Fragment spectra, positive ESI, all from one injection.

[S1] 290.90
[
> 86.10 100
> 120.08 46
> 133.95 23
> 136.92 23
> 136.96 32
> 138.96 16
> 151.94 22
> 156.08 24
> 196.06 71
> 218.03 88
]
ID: Reads as inorganic or metal-containing ion. This scan alone may not settle the call. Eluted at 16.9 min.

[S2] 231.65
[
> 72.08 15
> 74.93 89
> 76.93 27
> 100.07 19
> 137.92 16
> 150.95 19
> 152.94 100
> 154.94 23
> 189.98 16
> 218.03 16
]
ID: Reads as inorganic or metal-containing ion. Eluted at 17.2 min.

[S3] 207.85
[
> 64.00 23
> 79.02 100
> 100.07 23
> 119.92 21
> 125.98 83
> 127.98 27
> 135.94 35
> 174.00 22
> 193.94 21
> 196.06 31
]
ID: Reads as inorganic or metal-containing ion. Eluted at 17.4 min.

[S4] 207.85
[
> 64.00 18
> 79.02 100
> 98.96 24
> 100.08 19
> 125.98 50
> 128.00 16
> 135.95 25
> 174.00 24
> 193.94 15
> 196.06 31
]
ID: Reads as inorganic or metal-containing ion. Eluted at 16.7 min.

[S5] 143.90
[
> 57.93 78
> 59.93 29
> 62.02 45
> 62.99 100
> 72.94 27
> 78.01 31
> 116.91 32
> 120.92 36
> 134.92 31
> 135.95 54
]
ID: Reads as inorganic or metal-containing ion. Eluted at 16.6 min.

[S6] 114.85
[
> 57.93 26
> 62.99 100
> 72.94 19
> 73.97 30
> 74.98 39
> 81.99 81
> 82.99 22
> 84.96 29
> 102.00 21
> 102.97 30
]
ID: Reads as inorganic or metal-containing ion. This scan alone may not settle the call. Eluted at 16.6 min.

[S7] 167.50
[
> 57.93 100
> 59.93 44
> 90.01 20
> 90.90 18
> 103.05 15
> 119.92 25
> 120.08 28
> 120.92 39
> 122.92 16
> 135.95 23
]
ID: Reads as inorganic or metal-containing ion. Eluted at 16.8 min.

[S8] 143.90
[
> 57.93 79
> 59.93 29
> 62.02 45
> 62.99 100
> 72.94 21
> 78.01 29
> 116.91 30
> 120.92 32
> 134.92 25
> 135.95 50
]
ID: Reads as inorganic or metal-containing ion. Eluted at 17.1 min.

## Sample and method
Sample origin: Brachypodium distachyon
Mass spectrometer: TripleTOF 6600
Preparation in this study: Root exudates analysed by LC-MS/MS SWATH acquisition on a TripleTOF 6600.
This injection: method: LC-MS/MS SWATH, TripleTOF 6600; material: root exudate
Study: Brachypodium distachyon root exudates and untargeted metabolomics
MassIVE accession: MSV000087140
